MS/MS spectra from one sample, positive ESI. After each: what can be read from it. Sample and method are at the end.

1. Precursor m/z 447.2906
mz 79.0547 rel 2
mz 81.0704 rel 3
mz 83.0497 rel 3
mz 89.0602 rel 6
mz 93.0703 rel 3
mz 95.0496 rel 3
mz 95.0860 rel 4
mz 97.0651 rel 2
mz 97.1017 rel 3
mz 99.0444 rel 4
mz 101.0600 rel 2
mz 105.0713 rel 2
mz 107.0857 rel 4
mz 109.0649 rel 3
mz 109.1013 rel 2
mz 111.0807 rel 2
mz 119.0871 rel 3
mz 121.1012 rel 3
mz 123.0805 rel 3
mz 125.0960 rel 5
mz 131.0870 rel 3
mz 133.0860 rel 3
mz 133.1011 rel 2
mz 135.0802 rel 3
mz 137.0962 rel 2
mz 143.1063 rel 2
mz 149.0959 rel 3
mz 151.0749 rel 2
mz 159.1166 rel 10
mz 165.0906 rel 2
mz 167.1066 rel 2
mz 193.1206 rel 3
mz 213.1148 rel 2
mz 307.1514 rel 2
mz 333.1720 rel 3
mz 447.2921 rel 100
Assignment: Best ion formula, uncertain: C21H44NaO8+. Another ion of the same compound would help confirm this. tR 4.0 min.
Annotated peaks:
m/z 79.0547 C6H7+
m/z 81.0704 C6H9+
m/z 83.0497 C5H7O+
m/z 89.0602 C4H9O2+
m/z 93.0703 C7H9+
m/z 95.0496 C6H7O+
m/z 95.0860 C7H11+
m/z 97.0651 C6H9O+
m/z 97.1017 C7H13+
m/z 99.0444 C5H7O2+
m/z 101.0600 C5H9O2+
m/z 107.0857 C8H11+
m/z 109.0649 C7H9O+
m/z 109.1013 C8H13+
m/z 111.0807 C7H11O+
m/z 121.1012 C9H13+
m/z 123.0805 C8H11O+
m/z 125.0960 C8H13O+
m/z 135.0802 C9H11O+
m/z 137.0962 C9H13O+
m/z 143.1063 C8H15O2+
m/z 149.0959 C10H13O+
m/z 151.0749 C9H11O2+
m/z 159.1166 C12H15+
m/z 165.0906 C10H13O2+
m/z 167.1066 C10H15O2+
m/z 447.2921 precursor

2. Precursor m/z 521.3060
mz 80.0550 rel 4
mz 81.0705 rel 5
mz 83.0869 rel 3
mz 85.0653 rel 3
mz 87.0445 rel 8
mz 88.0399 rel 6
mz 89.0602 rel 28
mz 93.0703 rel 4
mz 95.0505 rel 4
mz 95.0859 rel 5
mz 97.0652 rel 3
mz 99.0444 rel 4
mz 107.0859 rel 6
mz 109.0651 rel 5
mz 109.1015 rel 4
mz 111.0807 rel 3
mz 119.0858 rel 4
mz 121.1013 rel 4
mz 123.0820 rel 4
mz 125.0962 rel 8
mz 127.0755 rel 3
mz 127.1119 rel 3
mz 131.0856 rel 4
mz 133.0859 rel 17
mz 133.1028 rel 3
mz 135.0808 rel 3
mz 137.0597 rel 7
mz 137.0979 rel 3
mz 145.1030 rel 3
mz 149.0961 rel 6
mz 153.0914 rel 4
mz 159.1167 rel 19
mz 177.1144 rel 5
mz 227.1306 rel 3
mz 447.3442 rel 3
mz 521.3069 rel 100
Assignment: Tentative formulas, best first: C24H45N2O10+ 0.35. Small ions: 159.1167 C12H15+, 153.0914 C9H13O2+, 149.0961 C10H13O+, 135.0808 C9H11O+, 131.0856 C10H11+, 127.1119 C8H15O+, 127.0755 C7H11O2+, 125.0962 C8H13O+, 121.1013 C9H13+, 119.0858 C9H11+, 111.0807 C7H11O+, 109.1015 C8H13+, 109.0651 C7H9O+, 107.0859 C8H11+, 99.0444 C5H7O2+, 97.0652 C6H9O+, 95.0859 C7H11+, 93.0703 C7H9+, 89.0602 C4H9O2+, 88.0399 C3H6NO2+, 87.0445 C4H7O2+, 85.0653 C5H9O+, 81.0705 C6H9+. Possible markers: 89.0602 (polyethylene glycol unit). tR 4.0 min.

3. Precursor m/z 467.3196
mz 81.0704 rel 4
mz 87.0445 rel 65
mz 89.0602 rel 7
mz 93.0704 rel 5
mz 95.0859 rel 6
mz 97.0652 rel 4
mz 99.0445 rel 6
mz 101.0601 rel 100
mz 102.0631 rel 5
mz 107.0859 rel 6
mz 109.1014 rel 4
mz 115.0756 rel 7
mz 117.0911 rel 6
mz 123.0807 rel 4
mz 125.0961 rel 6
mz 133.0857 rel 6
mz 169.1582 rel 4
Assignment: Tentative formulas, best first: C23H47O9+ 0.40. Small ions: 125.0961 C8H13O+, 117.0911 C6H13O2+, 115.0756 C6H11O2+, 107.0859 C8H11+, 101.0601 C5H9O2+, 99.0445 C5H7O2+, 95.0859 C7H11+, 89.0602 C4H9O2+, 87.0445 C4H7O2+. tR 4.4 min.

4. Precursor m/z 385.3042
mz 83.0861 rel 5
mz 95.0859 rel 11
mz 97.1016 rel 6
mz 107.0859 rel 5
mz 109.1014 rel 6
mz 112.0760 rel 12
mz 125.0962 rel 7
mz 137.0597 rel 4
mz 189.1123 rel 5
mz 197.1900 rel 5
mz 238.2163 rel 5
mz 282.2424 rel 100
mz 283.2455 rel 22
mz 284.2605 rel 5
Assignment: Likely formula C21H40N2O4 ([M+H]+, ion C21H41N2O4+). Class: Carboxylic acids and derivatives. tR 4.2 min.
Annotated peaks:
m/z 83.0861 C6H11+
m/z 95.0859 C7H11+
m/z 97.1016 C7H13+
m/z 107.0859 C8H11+
m/z 109.1014 C8H13+
m/z 112.0760 C6H10NO+
m/z 125.0962 C8H13O+
m/z 137.0597 C8H9O2+
m/z 189.1123 C9H17O4+
m/z 197.1900 C13H25O+
m/z 238.2163 C15H28NO+
m/z 282.2424 C17H32NO2+

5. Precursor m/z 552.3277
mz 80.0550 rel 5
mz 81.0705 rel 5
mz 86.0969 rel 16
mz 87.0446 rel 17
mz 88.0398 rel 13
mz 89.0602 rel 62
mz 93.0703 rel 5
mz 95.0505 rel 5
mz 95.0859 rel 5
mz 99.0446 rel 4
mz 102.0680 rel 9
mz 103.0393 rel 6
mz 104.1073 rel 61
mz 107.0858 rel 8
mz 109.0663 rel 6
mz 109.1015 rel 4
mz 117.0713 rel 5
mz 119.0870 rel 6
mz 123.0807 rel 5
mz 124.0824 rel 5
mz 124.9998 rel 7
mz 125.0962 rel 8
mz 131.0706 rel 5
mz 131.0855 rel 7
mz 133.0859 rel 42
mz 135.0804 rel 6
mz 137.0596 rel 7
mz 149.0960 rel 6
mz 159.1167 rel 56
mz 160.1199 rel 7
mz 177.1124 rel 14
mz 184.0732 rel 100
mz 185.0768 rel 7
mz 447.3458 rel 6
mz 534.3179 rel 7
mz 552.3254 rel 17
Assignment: A weak lead: PC 18:1;O, C26H50NO9P, [M+H]+. A better scan would help confirm this. tR 4.0 min.
Annotated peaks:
m/z 81.0705 C6H9+
m/z 86.0969 C5H12N+
m/z 87.0446 C4H7O2+
m/z 88.0398 C3H6NO2+
m/z 89.0602 C4H9O2+
m/z 93.0703 C7H9+
m/z 95.0859 C7H11+
m/z 99.0446 C5H7O2+
m/z 103.0393 C4H7O3+
m/z 104.1073 C5H14NO+
m/z 107.0858 C8H11+
m/z 109.1015 C8H13+
m/z 123.0807 C8H11O+
m/z 124.9998 C2H6O4P+
m/z 125.0962 C8H13O+
m/z 131.0706 C6H11O3+
m/z 131.0855 C10H11+
m/z 135.0804 C9H11O+
m/z 137.0596 C8H9O2+
m/z 149.0960 C10H13O+
m/z 159.1167 C12H15+
m/z 177.1124 C8H17O4+
m/z 184.0732 C5H15NO4P+
m/z 534.3179 C26H49NO8P+ (loss of H2O)
m/z 552.3254 precursor

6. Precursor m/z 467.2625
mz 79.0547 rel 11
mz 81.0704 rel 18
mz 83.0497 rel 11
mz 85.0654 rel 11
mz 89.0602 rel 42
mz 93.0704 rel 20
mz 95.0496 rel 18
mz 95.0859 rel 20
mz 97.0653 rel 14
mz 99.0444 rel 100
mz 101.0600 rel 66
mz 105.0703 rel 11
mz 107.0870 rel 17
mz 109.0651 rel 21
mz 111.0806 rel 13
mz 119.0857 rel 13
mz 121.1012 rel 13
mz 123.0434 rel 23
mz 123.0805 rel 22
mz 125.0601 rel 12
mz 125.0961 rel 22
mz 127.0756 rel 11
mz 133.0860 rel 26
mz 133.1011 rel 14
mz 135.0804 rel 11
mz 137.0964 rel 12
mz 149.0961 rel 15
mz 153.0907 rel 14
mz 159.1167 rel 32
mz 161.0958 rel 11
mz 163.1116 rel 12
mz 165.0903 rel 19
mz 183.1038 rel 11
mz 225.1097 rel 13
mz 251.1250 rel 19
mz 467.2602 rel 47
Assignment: Tentative formulas, best first: C25H39O8+ 0.71. Under C25H39O8+: peaks explained: 165.0903 C10H13O2+, 163.1116 C11H15O+, 161.0958 C11H13O+, 159.1167 C12H15+, 153.0907 C9H13O2+, 149.0961 C10H13O+, 137.0964 C9H13O+, 135.0804 C9H11O+, 127.0756 C7H11O2+, 125.0961 C8H13O+, 125.0601 C7H9O2+, 123.0805 C8H11O+, 123.0434 C7H7O2+, 121.1012 C9H13+, 119.0857 C9H11+, 111.0806 C7H11O+, 109.0651 C7H9O+, 105.0703 C8H9+, 101.0600 C5H9O2+, 99.0444 C5H7O2+, 97.0653 C6H9O+, 95.0859 C7H11+, 95.0496 C6H7O+, 93.0704 C7H9+, 89.0602 C4H9O2+, 85.0654 C5H9O+, 83.0497 C5H7O+, 81.0704 C6H9+, 79.0547 C6H7+. tR 4.0 min.

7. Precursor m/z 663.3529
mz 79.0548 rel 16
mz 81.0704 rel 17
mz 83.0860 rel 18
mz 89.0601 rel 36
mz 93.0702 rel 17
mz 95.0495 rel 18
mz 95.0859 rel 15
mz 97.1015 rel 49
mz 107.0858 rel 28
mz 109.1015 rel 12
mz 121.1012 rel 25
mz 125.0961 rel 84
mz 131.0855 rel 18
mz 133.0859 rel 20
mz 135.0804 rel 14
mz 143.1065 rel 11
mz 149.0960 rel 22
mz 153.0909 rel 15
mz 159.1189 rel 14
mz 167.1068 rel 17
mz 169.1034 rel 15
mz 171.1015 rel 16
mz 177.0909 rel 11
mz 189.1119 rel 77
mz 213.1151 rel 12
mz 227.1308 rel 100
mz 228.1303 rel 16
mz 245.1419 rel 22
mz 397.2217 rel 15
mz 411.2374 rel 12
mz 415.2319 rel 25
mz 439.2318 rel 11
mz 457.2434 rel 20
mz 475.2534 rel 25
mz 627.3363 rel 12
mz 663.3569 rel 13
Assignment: Small ions: 171.1015 C9H15O3+, 149.0960 C10H13O+, 143.1065 C8H15O2+, 135.0804 C9H11O+, 131.0855 C10H11+, 125.0961 C8H13O+, 121.1012 C9H13+, 109.1015 C8H13+, 107.0858 C8H11+, 97.1015 C7H13+, 95.0859 C7H11+, 95.0495 C6H7O+, 93.0702 C7H9+, 89.0601 C4H9O2+, 83.0860 C6H11+, 81.0704 C6H9+, 79.0548 C6H7+. Possible markers: 89.0601 (polyethylene glycol unit). tR 4.5 min.

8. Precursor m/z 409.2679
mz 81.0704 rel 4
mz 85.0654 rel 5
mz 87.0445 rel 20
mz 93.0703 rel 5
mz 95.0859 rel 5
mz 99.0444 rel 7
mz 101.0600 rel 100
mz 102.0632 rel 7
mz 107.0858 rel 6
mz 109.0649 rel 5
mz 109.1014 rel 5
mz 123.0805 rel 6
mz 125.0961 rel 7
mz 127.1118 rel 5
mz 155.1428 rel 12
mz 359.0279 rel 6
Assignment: Tentative formulas, best first: C22H37N2O5+ 0.15. Small ions: 155.1428 C10H19O+, 125.0961 C8H13O+, 123.0805 C8H11O+, 107.0858 C8H11+, 101.0600 C5H9O2+, 99.0444 C5H7O2+, 87.0445 C4H7O2+. tR 4.0 min.

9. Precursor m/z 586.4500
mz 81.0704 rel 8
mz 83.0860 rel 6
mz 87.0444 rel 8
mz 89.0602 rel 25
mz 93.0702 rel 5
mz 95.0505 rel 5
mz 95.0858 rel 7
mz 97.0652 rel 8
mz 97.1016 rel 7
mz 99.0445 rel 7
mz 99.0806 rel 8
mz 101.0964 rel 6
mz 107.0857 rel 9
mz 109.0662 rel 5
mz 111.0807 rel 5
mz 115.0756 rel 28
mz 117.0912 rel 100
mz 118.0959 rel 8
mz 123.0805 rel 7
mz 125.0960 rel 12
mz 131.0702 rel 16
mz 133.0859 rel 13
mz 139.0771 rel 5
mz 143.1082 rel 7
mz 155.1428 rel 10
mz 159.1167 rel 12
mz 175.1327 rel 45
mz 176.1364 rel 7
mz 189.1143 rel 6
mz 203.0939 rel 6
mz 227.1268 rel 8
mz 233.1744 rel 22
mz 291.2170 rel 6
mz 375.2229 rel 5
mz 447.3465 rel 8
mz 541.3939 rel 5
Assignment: Small ions: 159.1167 C12H15+, 131.0702 C6H11O3+, 125.0960 C8H13O+, 123.0805 C8H11O+, 117.0912 C6H13O2+, 115.0756 C6H11O2+, 111.0807 C7H11O+, 107.0857 C8H11+, 101.0964 C6H13O+, 99.0806 C6H11O+, 99.0445 C5H7O2+, 97.1016 C7H13+, 97.0652 C6H9O+, 95.0858 C7H11+, 93.0702 C7H9+, 89.0602 C4H9O2+, 87.0444 C4H7O2+, 83.0860 C6H11+, 81.0704 C6H9+. Possible markers: 89.0602 (polyethylene glycol unit). tR 4.3 min.

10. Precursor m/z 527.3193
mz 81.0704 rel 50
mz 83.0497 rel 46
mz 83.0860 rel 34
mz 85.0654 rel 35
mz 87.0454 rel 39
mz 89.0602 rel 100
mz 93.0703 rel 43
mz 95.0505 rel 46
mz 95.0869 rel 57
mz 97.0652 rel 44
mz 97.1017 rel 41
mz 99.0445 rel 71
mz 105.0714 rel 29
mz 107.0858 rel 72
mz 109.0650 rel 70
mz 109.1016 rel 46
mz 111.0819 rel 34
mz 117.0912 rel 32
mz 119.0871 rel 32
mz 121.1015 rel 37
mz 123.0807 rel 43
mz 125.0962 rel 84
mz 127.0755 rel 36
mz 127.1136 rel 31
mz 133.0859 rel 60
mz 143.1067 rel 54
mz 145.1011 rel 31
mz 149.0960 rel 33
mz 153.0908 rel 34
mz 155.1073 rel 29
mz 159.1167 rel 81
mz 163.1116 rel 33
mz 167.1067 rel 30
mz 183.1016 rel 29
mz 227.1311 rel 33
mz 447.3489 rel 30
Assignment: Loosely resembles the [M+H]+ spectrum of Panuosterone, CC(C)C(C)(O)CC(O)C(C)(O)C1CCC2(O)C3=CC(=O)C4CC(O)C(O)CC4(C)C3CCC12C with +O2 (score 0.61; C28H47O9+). Tentative formulas, best first: C28H47O9+ 0.30. Small ions: 163.1116 C11H15O+, 159.1167 C12H15+, 155.1073 C9H15O2+, 149.0960 C10H13O+, 145.1011 C11H13+, 143.1067 C8H15O2+, 127.0755 C7H11O2+, 125.0962 C8H13O+, 123.0807 C8H11O+, 121.1015 C9H13+, 117.0912 C6H13O2+, 109.1016 C8H13+, 109.0650 C7H9O+, 107.0858 C8H11+, 99.0445 C5H7O2+, 97.1017 C7H13+, 97.0652 C6H9O+, 93.0703 C7H9+, 89.0602 C4H9O2+, 85.0654 C5H9O+, 83.0860 C6H11+, 83.0497 C5H7O+, 81.0704 C6H9+. Possible markers: 89.0602 (polyethylene glycol unit). tR 4.3 min.

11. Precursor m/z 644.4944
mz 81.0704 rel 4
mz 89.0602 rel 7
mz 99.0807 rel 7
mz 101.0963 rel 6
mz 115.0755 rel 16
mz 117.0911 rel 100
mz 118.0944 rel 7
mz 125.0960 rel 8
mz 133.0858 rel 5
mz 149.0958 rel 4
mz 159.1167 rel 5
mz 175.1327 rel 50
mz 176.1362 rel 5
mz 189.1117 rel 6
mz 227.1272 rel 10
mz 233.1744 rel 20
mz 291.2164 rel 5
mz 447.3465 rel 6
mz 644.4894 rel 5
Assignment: Small ions: 125.0960 C8H13O+, 117.0911 C6H13O2+, 115.0755 C6H11O2+, 101.0963 C6H13O+, 99.0807 C6H11O+, 89.0602 C4H9O2+. tR 4.5 min.

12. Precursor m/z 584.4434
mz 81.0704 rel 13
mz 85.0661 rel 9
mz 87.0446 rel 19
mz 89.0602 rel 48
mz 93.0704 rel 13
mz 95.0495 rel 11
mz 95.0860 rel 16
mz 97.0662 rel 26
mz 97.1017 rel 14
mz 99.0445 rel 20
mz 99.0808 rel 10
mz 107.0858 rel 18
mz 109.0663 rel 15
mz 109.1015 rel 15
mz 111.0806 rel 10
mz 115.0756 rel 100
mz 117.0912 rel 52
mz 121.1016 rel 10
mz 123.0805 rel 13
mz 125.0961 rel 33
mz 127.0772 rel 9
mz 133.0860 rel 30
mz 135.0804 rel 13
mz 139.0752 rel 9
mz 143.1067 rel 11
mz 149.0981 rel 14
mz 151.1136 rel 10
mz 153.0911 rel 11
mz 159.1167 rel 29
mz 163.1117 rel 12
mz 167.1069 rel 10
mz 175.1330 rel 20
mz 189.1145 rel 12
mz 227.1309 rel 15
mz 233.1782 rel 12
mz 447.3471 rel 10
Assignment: Small ions: 163.1117 C11H15O+, 159.1167 C12H15+, 143.1067 C8H15O2+, 135.0804 C9H11O+, 125.0961 C8H13O+, 123.0805 C8H11O+, 121.1016 C9H13+, 117.0912 C6H13O2+, 115.0756 C6H11O2+, 111.0806 C7H11O+, 109.1015 C8H13+, 107.0858 C8H11+, 99.0808 C6H11O+, 99.0445 C5H7O2+, 97.1017 C7H13+, 95.0860 C7H11+, 95.0495 C6H7O+, 93.0704 C7H9+, 89.0602 C4H9O2+, 87.0446 C4H7O2+, 81.0704 C6H9+. Possible markers: 89.0602 (polyethylene glycol unit). tR 4.4 min.

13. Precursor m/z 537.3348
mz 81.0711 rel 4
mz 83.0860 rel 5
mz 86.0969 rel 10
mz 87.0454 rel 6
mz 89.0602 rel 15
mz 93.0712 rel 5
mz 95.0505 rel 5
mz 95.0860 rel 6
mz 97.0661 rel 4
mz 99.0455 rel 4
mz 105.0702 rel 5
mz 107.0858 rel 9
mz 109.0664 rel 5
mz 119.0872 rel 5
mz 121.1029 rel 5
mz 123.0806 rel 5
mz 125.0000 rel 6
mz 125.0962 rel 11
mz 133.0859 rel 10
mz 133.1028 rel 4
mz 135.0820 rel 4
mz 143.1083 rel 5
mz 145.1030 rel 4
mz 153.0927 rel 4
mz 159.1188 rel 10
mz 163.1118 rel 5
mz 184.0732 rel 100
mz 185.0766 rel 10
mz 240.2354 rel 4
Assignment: Small ions: 163.1118 C11H15O+, 125.0962 C8H13O+, 107.0858 C8H11+, 95.0860 C7H11+, 89.0602 C4H9O2+, 86.0969 C5H12N+. Possible markers: 89.0602 (polyethylene glycol unit). tR 4.3 min.

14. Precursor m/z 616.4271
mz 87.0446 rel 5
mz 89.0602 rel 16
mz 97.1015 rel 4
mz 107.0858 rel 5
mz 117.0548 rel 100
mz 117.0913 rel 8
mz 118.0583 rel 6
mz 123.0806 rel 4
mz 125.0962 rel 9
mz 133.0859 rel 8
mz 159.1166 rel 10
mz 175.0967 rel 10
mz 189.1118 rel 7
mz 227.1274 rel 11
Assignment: Tentative formulas, best first: C29H62NO12+ 0.13. Small ions: 159.1166 C12H15+, 125.0962 C8H13O+, 117.0913 C6H13O2+, 117.0548 C5H9O3+, 107.0858 C8H11+, 89.0602 C4H9O2+. Possible markers: 89.0602 (polyethylene glycol unit). tR 4.4 min.

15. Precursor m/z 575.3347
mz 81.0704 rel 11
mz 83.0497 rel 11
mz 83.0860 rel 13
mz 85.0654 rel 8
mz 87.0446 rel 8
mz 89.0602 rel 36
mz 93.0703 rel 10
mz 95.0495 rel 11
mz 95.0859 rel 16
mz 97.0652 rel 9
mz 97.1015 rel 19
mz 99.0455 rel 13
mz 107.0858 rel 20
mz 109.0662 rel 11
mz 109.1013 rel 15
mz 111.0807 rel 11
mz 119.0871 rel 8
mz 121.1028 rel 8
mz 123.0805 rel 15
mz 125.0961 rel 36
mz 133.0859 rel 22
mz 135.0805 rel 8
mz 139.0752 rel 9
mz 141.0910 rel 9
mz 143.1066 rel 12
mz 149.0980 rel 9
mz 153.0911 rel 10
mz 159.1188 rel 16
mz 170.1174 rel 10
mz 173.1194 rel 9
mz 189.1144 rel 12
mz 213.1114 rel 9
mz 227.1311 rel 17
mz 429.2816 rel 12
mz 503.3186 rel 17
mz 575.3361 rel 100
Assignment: Small ions: 170.1174 C9H16NO2+, 143.1066 C8H15O2+, 141.0910 C8H13O2+, 135.0805 C9H11O+, 125.0961 C8H13O+, 123.0805 C8H11O+, 111.0807 C7H11O+, 109.1013 C8H13+, 107.0858 C8H11+, 97.1015 C7H13+, 97.0652 C6H9O+, 95.0859 C7H11+, 95.0495 C6H7O+, 93.0703 C7H9+, 89.0602 C4H9O2+, 87.0446 C4H7O2+, 85.0654 C5H9O+, 83.0860 C6H11+, 83.0497 C5H7O+, 81.0704 C6H9+. Possible markers: 89.0602 (polyethylene glycol unit). tR 4.5 min.

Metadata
Source given for the study: drinking fountain
Instrument: Q Exactive
Preparation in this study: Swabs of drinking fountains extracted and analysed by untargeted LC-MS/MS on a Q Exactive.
Setting: public drinking fountain
Material: drinking fountain swab
Study: Wide MS Course Human Habitat Group 5
